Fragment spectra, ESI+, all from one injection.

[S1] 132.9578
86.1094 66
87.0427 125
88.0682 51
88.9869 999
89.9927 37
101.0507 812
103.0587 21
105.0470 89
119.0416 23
Reads as inorganic or metal-containing ion. A better scan would help confirm this. RT 14.5 min.

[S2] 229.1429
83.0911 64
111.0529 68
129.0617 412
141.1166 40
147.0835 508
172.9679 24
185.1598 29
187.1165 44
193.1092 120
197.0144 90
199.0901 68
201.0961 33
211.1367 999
Ion formula probably C12H21O4+. A better scan would help confirm this. Some main peaks are unassigned, so the spectrum may be mixed. RT 14.5 min.

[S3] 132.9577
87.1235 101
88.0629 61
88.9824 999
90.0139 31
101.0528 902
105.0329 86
Reads as inorganic or metal-containing ion. A better scan would help confirm this. RT 14.5 min.

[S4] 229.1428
101.1206 38
111.0919 56
129.0645 386
141.1364 44
147.0513 470
185.0247 28
187.0410 36
193.0686 119
196.9850 95
198.9753 77
201.0427 41
211.1313 999 [C12H19O3+ loss of H2O]
212.2160 22
Ion formula probably C12H21O4+. A better scan would help confirm this. RT 14.5 min.

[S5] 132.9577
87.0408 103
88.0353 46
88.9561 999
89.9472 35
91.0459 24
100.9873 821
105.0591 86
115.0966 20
Reads as inorganic or metal-containing ion. A better scan would help confirm this. RT 14.5 min.

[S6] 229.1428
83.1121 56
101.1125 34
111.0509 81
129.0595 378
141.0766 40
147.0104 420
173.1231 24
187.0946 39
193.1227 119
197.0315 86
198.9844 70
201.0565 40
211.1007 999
Ion formula probably C12H21O4+. A better scan would help confirm this. Some main peaks are unassigned, so the spectrum may be mixed. RT 14.6 min.

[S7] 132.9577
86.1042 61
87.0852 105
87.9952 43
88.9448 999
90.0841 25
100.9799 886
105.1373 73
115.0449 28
Reads as inorganic or metal-containing ion. A better scan would help confirm this. RT 14.6 min.

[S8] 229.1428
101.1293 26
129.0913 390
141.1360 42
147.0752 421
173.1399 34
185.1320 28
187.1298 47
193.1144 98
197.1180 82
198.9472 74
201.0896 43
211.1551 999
Ion formula probably C12H21O4+. A better scan would help confirm this. Some main peaks are unassigned, so the spectrum may be mixed. RT 14.6 min.

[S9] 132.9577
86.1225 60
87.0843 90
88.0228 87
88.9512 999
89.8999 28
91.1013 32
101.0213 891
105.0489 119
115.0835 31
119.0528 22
Reads as inorganic or metal-containing ion. A better scan would help confirm this. RT 14.6 min.

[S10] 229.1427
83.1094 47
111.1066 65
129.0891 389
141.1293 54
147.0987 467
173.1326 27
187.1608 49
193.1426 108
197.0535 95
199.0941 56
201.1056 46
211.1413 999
Ion formula probably C12H21O4+. A better scan would help confirm this. Some main peaks are unassigned, so the spectrum may be mixed. RT 14.6 min.

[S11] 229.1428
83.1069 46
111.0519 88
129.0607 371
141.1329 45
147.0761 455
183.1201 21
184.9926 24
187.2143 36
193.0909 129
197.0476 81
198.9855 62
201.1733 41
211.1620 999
Ion formula probably C12H21O4+. A better scan would help confirm this. Some main peaks are unassigned, so the spectrum may be mixed. RT 14.6 min.

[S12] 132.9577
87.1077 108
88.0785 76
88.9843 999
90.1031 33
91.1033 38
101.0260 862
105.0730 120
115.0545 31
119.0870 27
Reads as inorganic or metal-containing ion. A better scan would help confirm this. RT 14.6 min.

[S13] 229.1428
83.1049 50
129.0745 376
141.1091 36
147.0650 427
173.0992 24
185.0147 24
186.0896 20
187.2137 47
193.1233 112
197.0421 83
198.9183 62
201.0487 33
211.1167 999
Composition C12H21O4+; not identified further. A better scan would help confirm this. Some main peaks are unassigned, so the spectrum may be mixed. RT 14.6 min.

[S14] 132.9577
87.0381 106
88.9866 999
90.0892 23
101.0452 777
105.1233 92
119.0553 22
Reads as inorganic or metal-containing ion. A better scan would help confirm this. RT 14.6 min.

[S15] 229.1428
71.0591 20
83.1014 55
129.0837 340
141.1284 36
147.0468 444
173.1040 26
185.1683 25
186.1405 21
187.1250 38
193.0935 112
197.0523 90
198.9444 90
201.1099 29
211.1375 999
Ion formula probably C12H21O4+. Some main peaks are unassigned, so the spectrum may be mixed. RT 14.6 min.

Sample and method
Species: Homo sapiens
Instrument: LTQ Orbitrap Velos (Thermo Scientific)
Study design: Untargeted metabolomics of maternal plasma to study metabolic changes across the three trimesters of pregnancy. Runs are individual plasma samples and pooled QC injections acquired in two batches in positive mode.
Material: maternal plasma
Project: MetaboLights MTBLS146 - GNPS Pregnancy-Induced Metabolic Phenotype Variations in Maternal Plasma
Keywords: Homo sapiens
Accession: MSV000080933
